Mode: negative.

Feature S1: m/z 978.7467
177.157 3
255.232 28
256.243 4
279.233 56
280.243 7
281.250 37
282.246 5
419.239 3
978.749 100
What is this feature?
Ion C57H105NO9P-, likely [M-H]- of C57H106NO9P; structure open. Likely class: Glycerophospholipids. It comes off at 6.0 min. Collision energy 20.
Annotated peaks: 978.749 = precursor | 282.246 = C17H32NO2- | 281.250 = C18H33O2- | 279.233 = C18H31O2- | 255.232 = C16H31O2-
Possible structures for C57H106NO9P [M-H]- (probability): 0.19 CCCCCC=CCC=CCCCCCCCC(=O)OC(COC(=O)CCCCCCCCCCCCCCC)COP(=O)(O)OCCNC(=O)CCCCCCCCCC=CCCCCCC | 0.81 none of these

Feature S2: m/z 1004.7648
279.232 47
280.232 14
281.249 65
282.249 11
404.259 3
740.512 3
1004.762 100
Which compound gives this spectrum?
Ion C59H107NO9P-, likely [M-H]- of C59H108NO9P; structure open. It comes off at 6.0 min. Collision energy 20.
Annotated peaks: 1004.762 = precursor | 281.249 = C18H33O2- | 279.232 = C18H31O2-
Possible structures for C59H108NO9P [M-H]- (probability): 0.21 CCCCCCC=CC=CCCCCCCCC(=O)OCC(COP(=O)(O)OCCNC(=O)CCCCCCCCCC=CCCCCCC)OC(=O)CCCCCCCC=CCCCCCCCC | 0.79 none of these

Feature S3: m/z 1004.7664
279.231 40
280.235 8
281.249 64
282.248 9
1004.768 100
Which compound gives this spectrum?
Ion C59H107NO9P-, likely [M-H]- of C59H108NO9P; structure open. Likely class: Glycerophospholipids. It comes off at 6.0 min. Collision energy 20.
Annotated peaks: 1004.768 = precursor | 281.249 = C18H33O2- | 279.231 = C18H31O2-
Possible structures for C59H108NO9P [M-H]- (probability): 0.21 CCCCCCC=CC=CCCCCCCCC(=O)OCC(COP(=O)(O)OCCNC(=O)CCCCCCCCCC=CCCCCCC)OC(=O)CCCCCCCC=CCCCCCCCC | 0.79 none of these

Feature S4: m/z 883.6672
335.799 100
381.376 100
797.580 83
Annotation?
Ion formula probably C54H91O9-. This scan alone may not settle the call. It comes off at 5.9 min. Collision energy 20.

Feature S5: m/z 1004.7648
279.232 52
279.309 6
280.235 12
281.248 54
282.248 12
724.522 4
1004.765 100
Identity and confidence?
Ion C59H107NO9P-, likely [M-H]- of C59H108NO9P; structure open. It comes off at 6.0 min. Collision energy 20.
Annotated peaks: 1004.765 = precursor | 724.522 = C41H75NO7P- | 281.248 = C18H33O2- | 279.232 = C18H31O2-
Possible structures for C59H108NO9P [M-H]- (probability): 0.21 CCCCCCC=CC=CCCCCCCCC(=O)OCC(COP(=O)(O)OCCNC(=O)CCCCCCCCCC=CCCCCCC)OC(=O)CCCCCCCC=CCCCCCCCC | 0.79 none of these

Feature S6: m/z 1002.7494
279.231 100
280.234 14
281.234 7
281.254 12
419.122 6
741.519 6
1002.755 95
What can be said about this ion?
Ion C59H105NO9P-, likely [M-H]- of C59H106NO9P; structure open. It comes off at 5.7 min. Collision energy 20.
Annotated peaks: 1002.755 = precursor | 741.519 = C45H74O6P- | 279.231 = C18H31O2-
Possible structures for C59H106NO9P [M-H]- (probability): 0.24 CCCCCC=CCC=CCCCCCCCC(=O)NCCOP(=O)(O)OCC(COC(=O)CCCCCCCC=CCC=CCCCCC)OC(=O)CCCCCCCCCC=CCCCCCC | 0.76 none of these

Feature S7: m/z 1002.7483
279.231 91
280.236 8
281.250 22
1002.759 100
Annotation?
Ion C59H105NO9P-, likely [M-H]- of C59H106NO9P; structure open. It comes off at 5.8 min. Collision energy 20.
Annotated peaks: 1002.759 = precursor | 281.250 = C18H33O2- | 279.231 = C18H31O2-
Possible structures for C59H106NO9P [M-H]- (probability): 0.24 CCCCCC=CCC=CCCCCCCCC(=O)NCCOP(=O)(O)OCC(COC(=O)CCCCCCCC=CCC=CCCCCC)OC(=O)CCCCCCCCCC=CCCCCCC | 0.76 none of these

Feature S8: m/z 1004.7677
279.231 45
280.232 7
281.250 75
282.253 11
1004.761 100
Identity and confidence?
Ion C59H107NO9P-, likely [M-H]- of C59H108NO9P; structure open. Likely class: Glycerophospholipids. It comes off at 6.0 min. Collision energy 20.
Annotated peaks: 1004.761 = precursor | 281.250 = C18H33O2- | 279.231 = C18H31O2-
Possible structures for C59H108NO9P [M-H]- (probability): 0.21 CCCCCCC=CC=CCCCCCCCC(=O)OCC(COP(=O)(O)OCCNC(=O)CCCCCCCCCC=CCCCCCC)OC(=O)CCCCCCCC=CCCCCCCCC | 0.79 none of these

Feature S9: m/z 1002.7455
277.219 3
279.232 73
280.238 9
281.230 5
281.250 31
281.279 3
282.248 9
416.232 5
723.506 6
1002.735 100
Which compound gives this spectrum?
Ion C59H105NO9P-, likely [M-H]- of C59H106NO9P; structure open. It comes off at 5.7 min. Collision energy 20.
Annotated peaks: 281.250 = C18H33O2- | 281.230 = C21H29- | 279.232 = C18H31O2- | 277.219 = C18H29O2-
Possible structures for C59H106NO9P [M-H]- (probability): 0.24 CCCCCC=CCC=CCCCCCCCC(=O)NCCOP(=O)(O)OCC(COC(=O)CCCCCCCC=CCC=CCCCCC)OC(=O)CCCCCCCCCC=CCCCCCC | 0.76 none of these

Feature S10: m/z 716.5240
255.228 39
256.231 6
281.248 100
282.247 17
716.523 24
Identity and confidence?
Tentatively the lipid PE 34:1 (C39H76NO8P, [M-H]-). It comes off at 4.5 min. Collision energy 20.
Annotated peaks: 716.523 = precursor | 281.248 = C18H33O2-

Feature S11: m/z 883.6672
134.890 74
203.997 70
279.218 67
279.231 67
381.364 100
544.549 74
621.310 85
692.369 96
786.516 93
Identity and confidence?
Ion formula probably C54H91O9-. This scan alone may not settle the call. It comes off at 5.9 min. Collision energy 20.

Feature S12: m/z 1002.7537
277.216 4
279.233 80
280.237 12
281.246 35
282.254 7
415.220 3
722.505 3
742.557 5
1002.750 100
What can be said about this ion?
Ion C59H105NO9P-, likely [M-H]- of C59H106NO9P; structure open. It comes off at 5.8 min. Collision energy 20.
Annotated peaks: 1002.750 = precursor | 722.505 = C41H73NO7P- | 281.246 = C18H33O2- | 279.233 = C18H31O2- | 277.216 = C18H29O2-
Possible structures for C59H106NO9P [M-H]- (probability): 0.24 CCCCCC=CCC=CCCCCCCCC(=O)NCCOP(=O)(O)OCC(COC(=O)CCCCCCCC=CCC=CCCCCC)OC(=O)CCCCCCCCCC=CCCCCCC | 0.76 none of these

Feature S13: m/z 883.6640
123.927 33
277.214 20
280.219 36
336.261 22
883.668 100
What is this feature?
Ion formula probably C54H91O9-. This scan alone may not settle the call. It comes off at 5.9 min. Collision energy 20.

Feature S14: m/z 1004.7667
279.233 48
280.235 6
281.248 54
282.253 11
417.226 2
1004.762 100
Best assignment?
Ion C59H107NO9P-, likely [M-H]- of C59H108NO9P; structure open. Likely class: Glycerophospholipids. It comes off at 6.0 min. Collision energy 20.
Annotated peaks: 1004.762 = precursor | 281.248 = C18H33O2- | 279.233 = C18H31O2-
Possible structures for C59H108NO9P [M-H]- (probability): 0.21 CCCCCCC=CC=CCCCCCCCC(=O)OCC(COP(=O)(O)OCCNC(=O)CCCCCCCCCC=CCCCCCC)OC(=O)CCCCCCCC=CCCCCCCCC | 0.79 none of these

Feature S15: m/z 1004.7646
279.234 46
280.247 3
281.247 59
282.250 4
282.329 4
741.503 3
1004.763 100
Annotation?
Ion C59H107NO9P-, likely [M-H]- of C59H108NO9P; structure open. It comes off at 6.0 min. Collision energy 20.
Annotated peaks: 1004.763 = precursor | 741.503 = C41H74O9P- | 281.247 = C18H33O2- | 279.234 = C18H31O2-
Possible structures for C59H108NO9P [M-H]- (probability): 0.21 CCCCCCC=CC=CCCCCCCCC(=O)OCC(COP(=O)(O)OCCNC(=O)CCCCCCCCCC=CCCCCCC)OC(=O)CCCCCCCC=CCCCCCCCC | 0.79 none of these

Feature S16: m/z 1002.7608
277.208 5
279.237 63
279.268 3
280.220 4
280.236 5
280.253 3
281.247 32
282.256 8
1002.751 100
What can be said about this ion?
Ion formula probably C59H105NO9P-. This scan alone may not settle the call. It comes off at 5.8 min. Collision energy 20.

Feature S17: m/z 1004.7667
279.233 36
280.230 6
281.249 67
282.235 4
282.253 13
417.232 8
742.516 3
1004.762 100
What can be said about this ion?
Ion C59H107NO9P-, likely [M-H]- of C59H108NO9P; structure open. It comes off at 6.0 min. Collision energy 20.
Annotated peaks: 1004.762 = precursor | 281.249 = C18H33O2- | 280.230 = C17H30NO2- | 279.233 = C18H31O2-
Possible structures for C59H108NO9P [M-H]- (probability): 0.21 CCCCCCC=CC=CCCCCCCCC(=O)OCC(COP(=O)(O)OCCNC(=O)CCCCCCCCCC=CCCCCCC)OC(=O)CCCCCCCC=CCCCCCCCC | 0.79 none of these

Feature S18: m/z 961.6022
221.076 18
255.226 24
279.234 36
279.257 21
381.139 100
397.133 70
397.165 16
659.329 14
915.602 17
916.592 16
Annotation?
Ion formula probably C50H90O15P-. It comes off at 4.1 min. Collision energy 20.
Annotated peaks: 279.234 = C18H31O2-

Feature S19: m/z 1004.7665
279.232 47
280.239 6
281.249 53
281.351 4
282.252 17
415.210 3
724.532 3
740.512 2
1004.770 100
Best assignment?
Ion C59H107NO9P-, likely [M-H]- of C59H108NO9P; structure open. It comes off at 6.0 min. Collision energy 20.
Annotated peaks: 1004.770 = precursor | 281.249 = C18H33O2- | 279.232 = C18H31O2-
Possible structures for C59H108NO9P [M-H]- (probability): 0.21 CCCCCCC=CC=CCCCCCCCC(=O)OCC(COP(=O)(O)OCCNC(=O)CCCCCCCCCC=CCCCCCC)OC(=O)CCCCCCCC=CCCCCCCCC | 0.79 none of these

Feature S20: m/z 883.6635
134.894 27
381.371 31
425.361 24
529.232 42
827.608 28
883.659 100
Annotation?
Ion formula probably C54H91O9-. This scan alone may not settle the call. It comes off at 6.0 min. Collision energy 20.
Annotated peaks: 883.659 = precursor | 827.608 = C50H83O9- | 425.361 = C26H49O4- | 381.371 = C25H49O2-

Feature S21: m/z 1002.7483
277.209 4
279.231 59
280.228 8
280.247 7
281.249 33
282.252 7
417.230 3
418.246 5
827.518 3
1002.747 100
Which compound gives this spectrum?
Ion formula probably C59H105NO9P-. It comes off at 5.8 min. Collision energy 20.
Annotated peaks: 1002.747 = precursor | 281.249 = C18H33O2- | 280.228 = C17H30NO2- | 279.231 = C18H31O2-

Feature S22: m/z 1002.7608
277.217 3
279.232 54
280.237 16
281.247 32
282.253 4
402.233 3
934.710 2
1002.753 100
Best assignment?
Ion formula probably C59H105NO9P-. This scan alone may not settle the call. It comes off at 5.8 min. Collision energy 20.
Annotated peaks: 1002.753 = precursor | 281.247 = C18H33O2- | 279.232 = C18H31O2- | 277.217 = C18H29O2-
Possible structures for C59H106NO9P [M-H]- (probability): 0.15 CCCCCC=CCC=CCCCCCCCC(=O)NCCOP(=O)(O)OCC(COC(=O)CCCCCCCC=CCC=CCCCCC)OC(=O)CCCCCCCCCC=CCCCCCC | 0.85 none of these

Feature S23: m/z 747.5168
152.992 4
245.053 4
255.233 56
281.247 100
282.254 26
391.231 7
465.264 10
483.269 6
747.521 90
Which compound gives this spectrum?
Ion formula probably C40H76O10P-. It comes off at 4.0 min. Collision energy 20.
Annotated peaks: 747.521 = precursor | 483.269 = C22H44O9P- | 465.264 = C22H42O8P- | 281.247 = C18H33O2- | 255.233 = C16H31O2-

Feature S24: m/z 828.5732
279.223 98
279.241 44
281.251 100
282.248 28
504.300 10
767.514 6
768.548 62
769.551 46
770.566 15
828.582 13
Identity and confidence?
[M+CH3COO]- of C43H80NO8P; probably PE-NMe2(18:1(9Z)/18:2(9Z,12Z)), CCCCCC=CCC=CCCCCCCCC(=O)OC(COC(=O)CCCCCCCC=CCCCCCCCC)COP(=O)(O)OCCN(C)C or a near isomer. Likely class: Glycerophospholipids. It comes off at 4.4 min. Collision energy 20.
Annotated peaks: 828.582 = precursor | 770.566 = C43H81NO8P- | 768.548 = C43H79NO8P- | 767.514 = C43H76O9P- | 281.251 = C18H33O2-

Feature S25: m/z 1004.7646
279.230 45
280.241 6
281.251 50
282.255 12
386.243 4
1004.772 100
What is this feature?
Ion C59H107NO9P-, likely [M-H]- of C59H108NO9P; structure open. Likely class: Glycerophospholipids. It comes off at 6.0 min. Collision energy 20.
Annotated peaks: 1004.772 = precursor | 281.251 = C18H33O2- | 279.230 = C18H31O2-
Possible structures for C59H108NO9P [M-H]- (probability): 0.21 CCCCCCC=CC=CCCCCCCCC(=O)OCC(COP(=O)(O)OCCNC(=O)CCCCCCCCCC=CCCCCCC)OC(=O)CCCCCCCC=CCCCCCCCC | 0.79 none of these

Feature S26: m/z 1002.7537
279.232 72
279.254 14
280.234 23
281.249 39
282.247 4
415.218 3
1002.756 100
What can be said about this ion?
Ion formula probably C59H105NO9P-. This scan alone may not settle the call. It comes off at 5.8 min. Collision energy 20.
Annotated peaks: 1002.756 = precursor | 281.249 = C18H33O2- | 279.232 = C18H31O2-
Possible structures for C59H106NO9P [M-H]- (probability): 0.15 CCCCCC=CCC=CCCCCCCCC(=O)NCCOP(=O)(O)OCC(COC(=O)CCCCCCCC=CCC=CCCCCC)OC(=O)CCCCCCCCCC=CCCCCCC | 0.85 none of these

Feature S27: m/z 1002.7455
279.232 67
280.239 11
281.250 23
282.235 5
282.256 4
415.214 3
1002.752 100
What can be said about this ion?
Ion C59H105NO9P-, likely [M-H]- of C59H106NO9P; structure open. It comes off at 5.7 min. Collision energy 20.
Annotated peaks: 1002.752 = precursor | 281.250 = C18H33O2- | 279.232 = C18H31O2-
Possible structures for C59H106NO9P [M-H]- (probability): 0.24 CCCCCC=CCC=CCCCCCCCC(=O)NCCOP(=O)(O)OCC(COC(=O)CCCCCCCC=CCC=CCCCCC)OC(=O)CCCCCCCCCC=CCCCCCC | 0.76 none of these

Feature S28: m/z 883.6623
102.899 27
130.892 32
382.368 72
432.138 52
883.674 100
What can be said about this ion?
Ion formula probably C54H91O9-. This scan alone may not settle the call. It comes off at 6.0 min. Collision energy 20.

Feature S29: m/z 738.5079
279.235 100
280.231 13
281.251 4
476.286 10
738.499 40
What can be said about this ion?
Ion C41H73NO8P-, likely [M-H]- of C41H74NO8P; structure open. Likely class: Glycerophospholipids. It comes off at 4.1 min. Collision energy 20.
Annotated peaks: 738.499 = precursor | 281.251 = C18H33O2- | 280.231 = C17H30NO2- | 279.235 = C18H31O2-

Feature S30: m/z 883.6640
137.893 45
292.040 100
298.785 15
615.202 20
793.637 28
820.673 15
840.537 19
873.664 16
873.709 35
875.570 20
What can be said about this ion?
Ion formula probably C54H91O9-. This scan alone may not settle the call. It comes off at 5.9 min. Collision energy 20.

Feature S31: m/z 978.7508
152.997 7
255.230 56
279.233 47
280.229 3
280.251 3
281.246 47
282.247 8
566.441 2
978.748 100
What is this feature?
Ion C57H105NO9P-, likely [M-H]- of C57H106NO9P; structure open. Likely class: Glycerophospholipids. It comes off at 6.0 min. Collision energy 20.
Annotated peaks: 978.748 = precursor | 566.441 = C33H60NO6- | 281.246 = C18H33O2- | 280.229 = C17H30NO2- | 279.233 = C18H31O2- | 255.230 = C16H31O2- | 152.997 = C3H6O5P-
Possible structures for C57H106NO9P [M-H]- (probability): 0.19 CCCCCC=CCC=CCCCCCCCC(=O)OC(COC(=O)CCCCCCCCCCCCCCC)COP(=O)(O)OCCNC(=O)CCCCCCCCCC=CCCCCCC | 0.81 none of these

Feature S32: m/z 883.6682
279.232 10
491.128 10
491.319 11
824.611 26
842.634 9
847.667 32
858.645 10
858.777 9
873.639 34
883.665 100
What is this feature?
Ion formula probably C54H91O9-. This scan alone may not settle the call. It comes off at 5.9 min. Collision energy 20.

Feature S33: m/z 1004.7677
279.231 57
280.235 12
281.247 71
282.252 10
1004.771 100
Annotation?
Ion C59H107NO9P-, likely [M-H]- of C59H108NO9P; structure open. Likely class: Glycerophospholipids. It comes off at 6.0 min. Collision energy 20.
Annotated peaks: 1004.771 = precursor | 281.247 = C18H33O2- | 279.231 = C18H31O2-
Possible structures for C59H108NO9P [M-H]- (probability): 0.21 CCCCCCC=CC=CCCCCCCCC(=O)OCC(COP(=O)(O)OCCNC(=O)CCCCCCCCCC=CCCCCCC)OC(=O)CCCCCCCC=CCCCCCCCC | 0.79 none of these

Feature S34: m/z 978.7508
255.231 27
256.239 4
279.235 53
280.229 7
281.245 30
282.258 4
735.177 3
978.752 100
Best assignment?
Ion C57H105NO9P-, likely [M-H]- of C57H106NO9P; structure open. Likely class: Glycerophospholipids. It comes off at 6.0 min. Collision energy 20.
Annotated peaks: 978.752 = precursor | 281.245 = C18H33O2- | 280.229 = C17H30NO2- | 279.235 = C18H31O2- | 255.231 = C16H31O2-
Possible structures for C57H106NO9P [M-H]- (probability): 0.19 CCCCCC=CCC=CCCCCCCCC(=O)OC(COC(=O)CCCCCCCCCCCCCCC)COP(=O)(O)OCCNC(=O)CCCCCCCCCC=CCCCCCC | 0.81 none of these

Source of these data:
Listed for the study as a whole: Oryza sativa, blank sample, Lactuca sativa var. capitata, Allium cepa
MS platform: Waters Xevo G2 Q-Tof
Sample: tissue: bulb; organism: Allium cepa
Dataset: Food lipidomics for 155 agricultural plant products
